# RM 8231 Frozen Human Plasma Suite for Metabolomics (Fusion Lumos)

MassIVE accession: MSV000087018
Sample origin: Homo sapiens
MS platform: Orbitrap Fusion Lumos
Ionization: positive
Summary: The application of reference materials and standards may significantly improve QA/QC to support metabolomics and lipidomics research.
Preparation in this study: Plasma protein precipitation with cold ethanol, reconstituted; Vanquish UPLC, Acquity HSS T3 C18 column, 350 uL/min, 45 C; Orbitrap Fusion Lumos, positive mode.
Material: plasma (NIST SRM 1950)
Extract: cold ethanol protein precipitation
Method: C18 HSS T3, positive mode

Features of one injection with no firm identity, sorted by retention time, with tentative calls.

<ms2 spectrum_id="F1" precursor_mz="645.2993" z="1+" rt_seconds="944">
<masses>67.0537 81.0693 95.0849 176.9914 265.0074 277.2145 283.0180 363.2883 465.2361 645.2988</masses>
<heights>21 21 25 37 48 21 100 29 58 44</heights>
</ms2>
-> Losses from the precursor: C6H12O6 to 465.2361. Small ions: 95.0849 C7H11+, 81.0693 C6H9+, 67.0537 C5H7+. No formula scored well. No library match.

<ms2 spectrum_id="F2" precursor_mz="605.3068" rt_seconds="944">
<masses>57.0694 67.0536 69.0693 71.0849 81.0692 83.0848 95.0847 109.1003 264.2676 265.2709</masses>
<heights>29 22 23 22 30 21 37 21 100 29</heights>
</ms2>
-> Small ions: 109.1003 C8H13+, 95.0847 C7H11+, 83.0848 C6H11+, 81.0692 C6H9+, 71.0849 C5H11+, 69.0693 C5H9+, 67.0536 C5H7+, 57.0694 C4H9+. No formula scored well. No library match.

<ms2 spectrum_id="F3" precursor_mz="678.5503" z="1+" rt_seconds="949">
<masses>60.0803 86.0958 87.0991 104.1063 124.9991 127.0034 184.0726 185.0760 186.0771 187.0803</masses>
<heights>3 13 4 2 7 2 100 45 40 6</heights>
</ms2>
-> Small ions: 86.0958 C5H12N+. Formula candidates: C36H77N3O6P+ (score 0.09, explains 85%). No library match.

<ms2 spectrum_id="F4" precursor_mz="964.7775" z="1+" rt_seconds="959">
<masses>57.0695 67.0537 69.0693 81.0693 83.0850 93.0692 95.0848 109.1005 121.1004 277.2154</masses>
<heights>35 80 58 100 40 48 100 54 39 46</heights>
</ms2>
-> Best ion formula, uncertain: C57H106NO10+.
Peak assignments: 57.0695: C4H9+; 67.0537: C5H7+; 69.0693: C5H9+; 81.0693: C6H9+; 83.0850: C6H11+; 93.0692: C7H9+; 95.0848: C7H11+; 109.1005: C8H13+; 121.1004: C9H13+

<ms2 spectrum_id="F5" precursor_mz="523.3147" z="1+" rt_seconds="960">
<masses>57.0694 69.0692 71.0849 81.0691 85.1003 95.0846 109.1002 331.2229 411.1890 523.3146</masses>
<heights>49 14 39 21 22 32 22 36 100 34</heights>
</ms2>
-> Small ions: 109.1002 C8H13+, 95.0846 C7H11+, 85.1003 C6H13+, 81.0691 C6H9+, 71.0849 C5H11+, 69.0692 C5H9+, 57.0694 C4H9+. Formula candidates: C31H43N2O5+ (score 0.49, explains 90%). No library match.

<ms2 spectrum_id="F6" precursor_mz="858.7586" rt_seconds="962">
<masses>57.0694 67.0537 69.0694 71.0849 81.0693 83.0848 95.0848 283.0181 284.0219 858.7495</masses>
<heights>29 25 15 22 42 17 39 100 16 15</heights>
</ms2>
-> Best ion formula, uncertain: C55H101O6+. What was isolated is the M+1 isotope of that ion.

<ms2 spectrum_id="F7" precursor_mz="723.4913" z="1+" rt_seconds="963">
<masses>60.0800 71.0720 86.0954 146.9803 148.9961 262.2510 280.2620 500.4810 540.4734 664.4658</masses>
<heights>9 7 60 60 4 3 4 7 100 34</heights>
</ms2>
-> Small ions: 86.0954 C5H12N+, 60.0800 C3H10N+. No formula scored well. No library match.

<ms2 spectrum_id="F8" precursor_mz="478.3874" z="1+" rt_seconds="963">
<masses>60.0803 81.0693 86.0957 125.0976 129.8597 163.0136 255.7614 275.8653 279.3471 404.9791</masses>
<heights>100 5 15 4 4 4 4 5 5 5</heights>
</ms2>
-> Formula candidates: C29H52NO4+ (score 0.67, explains 49%). Assuming C29H52NO4+: fragment formulas: 86.0957 C5H12N+, 81.0693 C6H9+, 60.0803 C3H10N+. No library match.

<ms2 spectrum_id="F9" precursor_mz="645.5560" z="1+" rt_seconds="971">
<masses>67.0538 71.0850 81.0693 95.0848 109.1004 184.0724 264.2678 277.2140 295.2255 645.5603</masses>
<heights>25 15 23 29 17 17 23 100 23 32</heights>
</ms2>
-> Small ions: 109.1004 C8H13+, 95.0848 C7H11+, 81.0693 C6H9+, 71.0850 C5H11+, 67.0538 C5H7+. Formula candidates: C38H78O5P+ (score 0.20, explains 94%); C40H73N2O4+ (score 0.16, explains 100%). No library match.

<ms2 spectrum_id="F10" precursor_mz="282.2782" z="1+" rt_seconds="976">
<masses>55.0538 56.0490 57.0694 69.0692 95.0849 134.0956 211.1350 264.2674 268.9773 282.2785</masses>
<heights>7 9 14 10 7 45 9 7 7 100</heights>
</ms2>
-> Composition C18H36NO+; not identified further. May be an in-source fragment.
Peak assignments: 55.0538: C4H7+; 56.0490: C3H6N+; 57.0694: C4H9+; 69.0692: C5H9+; 95.0849: C7H11+; 264.2674: C18H34N+ loss of H2O; 282.2785: C18H36NO+ (precursor)

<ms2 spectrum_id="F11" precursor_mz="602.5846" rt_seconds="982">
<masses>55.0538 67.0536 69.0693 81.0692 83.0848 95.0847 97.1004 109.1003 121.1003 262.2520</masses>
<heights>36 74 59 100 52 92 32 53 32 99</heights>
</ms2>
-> C40H76NO2+; most likely C40H77NO3 as [M+H-H2O]+. No structure assigned.
Peak assignments: 55.0538: C4H7+; 67.0536: C5H7+; 69.0693: C5H9+; 81.0692: C6H9+; 83.0848: C6H11+; 95.0847: C7H11+; 97.1004: C7H13+; 109.1003: C8H13+; 121.1003: C9H13+; 262.2520: C18H32N+

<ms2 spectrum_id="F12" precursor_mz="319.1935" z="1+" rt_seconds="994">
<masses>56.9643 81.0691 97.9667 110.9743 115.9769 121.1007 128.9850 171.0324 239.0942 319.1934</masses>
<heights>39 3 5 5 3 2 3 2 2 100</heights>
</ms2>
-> Small ions: 121.1007 C9H13+, 81.0691 C6H9+. No formula scored well. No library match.

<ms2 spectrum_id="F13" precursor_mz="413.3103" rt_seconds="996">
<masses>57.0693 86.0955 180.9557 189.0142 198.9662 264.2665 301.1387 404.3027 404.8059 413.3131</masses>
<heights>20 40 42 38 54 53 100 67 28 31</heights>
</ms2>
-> Small ions: 86.0955 C5H12N+, 57.0693 C4H9+. No formula scored well. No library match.

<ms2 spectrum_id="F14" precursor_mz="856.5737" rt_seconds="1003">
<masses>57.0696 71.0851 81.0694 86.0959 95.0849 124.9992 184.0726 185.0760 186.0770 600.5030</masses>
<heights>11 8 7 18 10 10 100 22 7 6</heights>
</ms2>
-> Best ion formula, uncertain: C50H81NO8P+. What was isolated is the M+2 isotope of that ion.

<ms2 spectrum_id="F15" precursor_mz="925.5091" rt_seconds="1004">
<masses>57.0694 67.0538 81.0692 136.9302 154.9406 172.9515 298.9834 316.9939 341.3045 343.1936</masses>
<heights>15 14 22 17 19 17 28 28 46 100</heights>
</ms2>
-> Small ions: 81.0692 C6H9+, 67.0538 C5H7+, 57.0694 C4H9+. No formula scored well. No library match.

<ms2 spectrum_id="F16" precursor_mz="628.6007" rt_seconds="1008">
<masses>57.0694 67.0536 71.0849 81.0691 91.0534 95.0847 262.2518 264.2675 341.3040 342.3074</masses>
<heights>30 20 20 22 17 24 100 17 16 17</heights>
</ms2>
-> Tentatively the lipid Cer 42:3;O2 (C42H79NO3, [M+H-H2O]+). A better scan would help confirm this.
Peak assignments: 57.0694: C4H9+; 67.0536: C5H7+; 71.0849: C5H11+; 81.0691: C6H9+; 91.0534: C7H7+; 95.0847: C7H11+; 262.2518: C18H32N+; 264.2675: C18H34N+

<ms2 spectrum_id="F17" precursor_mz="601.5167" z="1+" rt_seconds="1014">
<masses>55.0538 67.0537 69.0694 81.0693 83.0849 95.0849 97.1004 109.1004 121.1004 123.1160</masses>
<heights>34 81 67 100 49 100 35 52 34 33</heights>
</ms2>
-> C39H69O4+; most likely C39H70O5 as [M+H-H2O]+. No structure assigned. Likely class: Glycerolipids.
Peak assignments: 55.0538: C4H7+; 67.0537: C5H7+; 69.0694: C5H9+; 81.0693: C6H9+; 83.0849: C6H11+; 95.0849: C7H11+; 97.1004: C7H13+; 109.1004: C8H13+; 121.1004: C9H13+; 123.1160: C9H15+

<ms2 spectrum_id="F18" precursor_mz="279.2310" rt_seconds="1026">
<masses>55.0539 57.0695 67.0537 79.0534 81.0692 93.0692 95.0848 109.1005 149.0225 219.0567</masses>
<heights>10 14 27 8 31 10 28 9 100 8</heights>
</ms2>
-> Composition C18H31O2+; not identified further. Likely class: Fatty Acyls.
Peak assignments: 55.0539: C4H7+; 57.0695: C4H9+; 67.0537: C5H7+; 79.0534: C6H7+; 81.0692: C6H9+; 93.0692: C7H9+; 95.0848: C7H11+; 109.1005: C8H13+

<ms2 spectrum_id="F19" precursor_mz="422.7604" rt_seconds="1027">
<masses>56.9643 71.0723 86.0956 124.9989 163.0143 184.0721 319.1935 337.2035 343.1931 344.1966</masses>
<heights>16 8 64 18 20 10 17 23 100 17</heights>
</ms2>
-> Small ions: 86.0956 C5H12N+. No formula scored well. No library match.

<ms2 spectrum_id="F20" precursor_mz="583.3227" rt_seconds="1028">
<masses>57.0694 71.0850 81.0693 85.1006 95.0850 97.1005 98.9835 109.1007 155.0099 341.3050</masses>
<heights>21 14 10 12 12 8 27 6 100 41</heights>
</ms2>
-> Likely the lipid LPI 18:0 (C27H53O12P, [M+H-H2O]+).
Peak assignments: 57.0694: C4H9+; 71.0850: C5H11+; 81.0693: C6H9+; 85.1006: C6H13+; 95.0850: C7H11+; 97.1005: C7H13+; 98.9835: H4O4P+; 109.1007: C8H13+; 155.0099: C3H8O5P+

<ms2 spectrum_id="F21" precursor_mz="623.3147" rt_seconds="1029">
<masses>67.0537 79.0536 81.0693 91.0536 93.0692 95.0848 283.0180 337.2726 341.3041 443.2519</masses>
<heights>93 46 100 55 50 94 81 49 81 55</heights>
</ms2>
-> Likely the lipid LPI 18:0 (C27H53O12P, [M+Na]+).
Peak assignments: 67.0537: C5H7+; 79.0536: C6H7+; 81.0693: C6H9+; 91.0536: C7H7+; 93.0692: C7H9+; 95.0848: C7H11+; 283.0180: C6H13NaO9P+; 337.2726: C21H37O3+; 443.2519: C21H41NaO6P+

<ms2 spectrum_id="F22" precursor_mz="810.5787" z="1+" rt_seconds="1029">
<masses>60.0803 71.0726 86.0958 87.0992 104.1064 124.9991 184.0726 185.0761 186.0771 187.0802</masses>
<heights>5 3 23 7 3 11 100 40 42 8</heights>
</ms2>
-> Small ions: 86.0958 C5H12N+, 60.0803 C3H10N+. No formula scored well. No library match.

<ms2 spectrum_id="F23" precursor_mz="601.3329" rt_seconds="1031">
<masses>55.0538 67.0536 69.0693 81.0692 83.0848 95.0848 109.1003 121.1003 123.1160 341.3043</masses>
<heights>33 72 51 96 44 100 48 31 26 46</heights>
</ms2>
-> Likely the lipid LPI 18:0 (C27H53O12P, [M+H]+).
Peak assignments: 55.0538: C4H7+; 67.0536: C5H7+; 69.0693: C5H9+; 81.0692: C6H9+; 83.0848: C6H11+; 95.0848: C7H11+; 109.1003: C8H13+; 121.1003: C9H13+; 123.1160: C9H15+

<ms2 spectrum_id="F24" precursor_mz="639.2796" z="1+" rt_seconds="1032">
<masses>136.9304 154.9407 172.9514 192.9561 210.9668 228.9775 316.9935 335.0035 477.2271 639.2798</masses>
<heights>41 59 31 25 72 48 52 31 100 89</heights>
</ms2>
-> Losses from the precursor: C6H10O5 to 477.2271. No formula scored well. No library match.

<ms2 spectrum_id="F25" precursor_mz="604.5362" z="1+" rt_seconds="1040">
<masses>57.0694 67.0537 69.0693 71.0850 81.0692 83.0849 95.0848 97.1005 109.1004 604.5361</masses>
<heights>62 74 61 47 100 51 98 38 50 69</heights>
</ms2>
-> Small ions: 109.1004 C8H13+, 97.1005 C7H13+, 95.0848 C7H11+, 83.0849 C6H11+, 81.0692 C6H9+, 71.0850 C5H11+, 69.0693 C5H9+, 67.0537 C5H7+, 57.0694 C4H9+. No formula scored well. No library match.

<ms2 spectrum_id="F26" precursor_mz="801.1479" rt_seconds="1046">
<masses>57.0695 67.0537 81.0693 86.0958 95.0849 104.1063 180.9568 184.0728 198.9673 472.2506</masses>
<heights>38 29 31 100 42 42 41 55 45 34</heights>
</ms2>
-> Small ions: 104.1063 C5H14NO+, 95.0849 C7H11+, 86.0958 C5H12N+, 81.0693 C6H9+, 67.0537 C5H7+, 57.0695 C4H9+. No formula scored well. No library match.

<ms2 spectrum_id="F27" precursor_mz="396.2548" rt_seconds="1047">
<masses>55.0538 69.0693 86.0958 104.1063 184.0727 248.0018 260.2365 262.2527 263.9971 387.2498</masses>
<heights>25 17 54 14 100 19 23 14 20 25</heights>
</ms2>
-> Small ions: 104.1063 C5H14NO+, 86.0958 C5H12N+, 69.0693 C5H9+, 55.0538 C4H7+. No formula scored well. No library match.

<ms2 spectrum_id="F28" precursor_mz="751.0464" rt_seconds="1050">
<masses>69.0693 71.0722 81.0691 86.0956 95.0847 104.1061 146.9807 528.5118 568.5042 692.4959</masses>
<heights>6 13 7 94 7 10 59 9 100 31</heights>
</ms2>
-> Small ions: 104.1061 C5H14NO+, 95.0847 C7H11+, 86.0956 C5H12N+, 81.0691 C6H9+, 69.0693 C5H9+. No formula scored well. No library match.

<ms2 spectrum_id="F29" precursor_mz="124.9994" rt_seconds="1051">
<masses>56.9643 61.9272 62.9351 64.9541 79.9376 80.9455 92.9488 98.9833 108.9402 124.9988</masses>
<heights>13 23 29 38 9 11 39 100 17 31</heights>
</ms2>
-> Composition C2H6O4P+; not identified further. May be an in-source fragment. Some main peaks are unassigned, so the spectrum may be mixed.

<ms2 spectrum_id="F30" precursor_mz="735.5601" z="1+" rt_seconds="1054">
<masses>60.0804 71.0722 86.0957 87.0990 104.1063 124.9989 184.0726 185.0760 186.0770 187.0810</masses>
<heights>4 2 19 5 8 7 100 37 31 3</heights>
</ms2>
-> Small ions: 104.1063 C5H14NO+, 86.0957 C5H12N+. No formula scored well. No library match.
